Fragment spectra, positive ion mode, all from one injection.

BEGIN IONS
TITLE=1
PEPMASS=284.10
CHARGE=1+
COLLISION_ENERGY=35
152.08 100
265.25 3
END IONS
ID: Ion formula probably C10H14N5O5+. This spectrum alone may not be enough to confirm it. RT = 13.5 min.
Structure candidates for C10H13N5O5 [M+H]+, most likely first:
- Guanosine, Nc1nc2c(ncn2C2OC(CO)C(O)C2O)c(=O)[nH]1 0.10
- 9-pentofuranosyl-9H-purin-6-amine 1-oxide, N=c1c2ncn(C3OC(CO)C(O)C3O)c2ncn1O 0.03
- Crotonoside, Nc1nc(O)nc2c1ncn2C1OC(CO)C(O)C1O 0.03
- none of these 0.84

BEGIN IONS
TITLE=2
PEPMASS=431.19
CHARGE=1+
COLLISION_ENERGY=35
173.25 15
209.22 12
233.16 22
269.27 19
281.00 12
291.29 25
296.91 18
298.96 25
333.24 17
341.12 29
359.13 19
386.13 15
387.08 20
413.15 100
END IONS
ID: Ion formula probably C21H27N4O6+. This spectrum alone may not be enough to confirm it. RT = 23.8 min

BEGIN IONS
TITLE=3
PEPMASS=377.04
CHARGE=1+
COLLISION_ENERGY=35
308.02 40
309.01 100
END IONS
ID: Likely inorganic or metal-containing ion. This scan alone may not settle the call. RT = 18.0 min

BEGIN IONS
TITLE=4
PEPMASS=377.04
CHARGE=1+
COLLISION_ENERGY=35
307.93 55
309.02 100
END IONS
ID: Likely inorganic or metal-containing ion. This scan alone may not settle the call. RT = 15.7 min

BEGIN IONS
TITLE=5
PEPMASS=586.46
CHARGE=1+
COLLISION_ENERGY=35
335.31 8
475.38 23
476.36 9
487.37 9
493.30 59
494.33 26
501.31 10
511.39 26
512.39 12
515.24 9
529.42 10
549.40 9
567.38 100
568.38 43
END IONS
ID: Ion formula probably C29H64NO10+. This spectrum alone may not be enough to confirm it. RT = 48.4 min

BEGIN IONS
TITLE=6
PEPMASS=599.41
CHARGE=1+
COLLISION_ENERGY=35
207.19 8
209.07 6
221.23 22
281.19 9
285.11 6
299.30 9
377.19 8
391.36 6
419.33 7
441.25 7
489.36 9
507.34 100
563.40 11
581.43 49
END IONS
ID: Ion formula probably C40H55O4+. This spectrum alone may not be enough to confirm it. RT = 54.1 min

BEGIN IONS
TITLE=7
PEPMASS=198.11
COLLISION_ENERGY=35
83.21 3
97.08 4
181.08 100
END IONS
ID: Ion formula probably C10H16NO3+. This spectrum alone may not be enough to confirm it. The spectrum may be mixed. RT = 14.9 min

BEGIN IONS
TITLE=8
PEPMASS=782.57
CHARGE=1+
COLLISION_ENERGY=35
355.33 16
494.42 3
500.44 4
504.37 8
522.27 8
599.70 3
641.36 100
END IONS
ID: Ion formula probably C44H81NO8P+. This spectrum alone may not be enough to confirm it. RT = 41.0 min

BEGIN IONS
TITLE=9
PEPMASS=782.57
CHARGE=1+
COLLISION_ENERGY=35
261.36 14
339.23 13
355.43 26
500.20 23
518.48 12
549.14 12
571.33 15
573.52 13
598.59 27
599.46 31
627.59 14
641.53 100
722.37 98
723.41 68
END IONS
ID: Ion formula probably C42H82NNaO8P+. This spectrum alone may not be enough to confirm it. RT = 49.2 min

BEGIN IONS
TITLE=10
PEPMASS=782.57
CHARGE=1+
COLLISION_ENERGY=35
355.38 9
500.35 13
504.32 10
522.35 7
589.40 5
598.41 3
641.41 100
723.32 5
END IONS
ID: Tentatively the lipid PC 36:4 (C44H80NO8P, [M+H]+). This spectrum alone may not be enough to confirm it. RT = 42.2 min

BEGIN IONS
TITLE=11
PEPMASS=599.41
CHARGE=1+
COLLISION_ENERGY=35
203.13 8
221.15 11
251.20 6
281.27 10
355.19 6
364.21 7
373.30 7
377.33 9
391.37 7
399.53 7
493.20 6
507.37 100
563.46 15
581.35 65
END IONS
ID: Ion formula probably C40H55O4+. This spectrum alone may not be enough to confirm it. RT = 37.4 min

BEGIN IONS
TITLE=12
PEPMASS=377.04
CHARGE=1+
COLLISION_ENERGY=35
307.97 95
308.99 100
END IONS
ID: Likely inorganic or metal-containing ion. This scan alone may not settle the call. RT = 34.2 min

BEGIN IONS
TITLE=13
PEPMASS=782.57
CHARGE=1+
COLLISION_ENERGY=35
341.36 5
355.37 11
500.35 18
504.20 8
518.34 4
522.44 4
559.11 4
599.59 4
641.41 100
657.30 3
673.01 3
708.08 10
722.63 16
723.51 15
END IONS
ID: Tentatively the lipid PC 36:4 (C44H80NO8P, [M+H]+). This spectrum alone may not be enough to confirm it. RT = 37.8 min

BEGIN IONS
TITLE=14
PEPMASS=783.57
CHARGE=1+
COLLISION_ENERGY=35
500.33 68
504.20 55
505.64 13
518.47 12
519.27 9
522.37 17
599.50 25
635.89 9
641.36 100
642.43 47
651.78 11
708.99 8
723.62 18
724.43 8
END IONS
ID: Ion formula probably C44H81NO8P+. What was isolated is the M+1 isotope of that ion. RT = 40.8 min

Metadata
Organism listed for the study: Spinacia oleracea
Acquired on: LTQ-FT (Thermo Fisher Scientific)
Sample metadata: treatment: normal film; tissue: leaf; cultivar: Wasesaradaakari
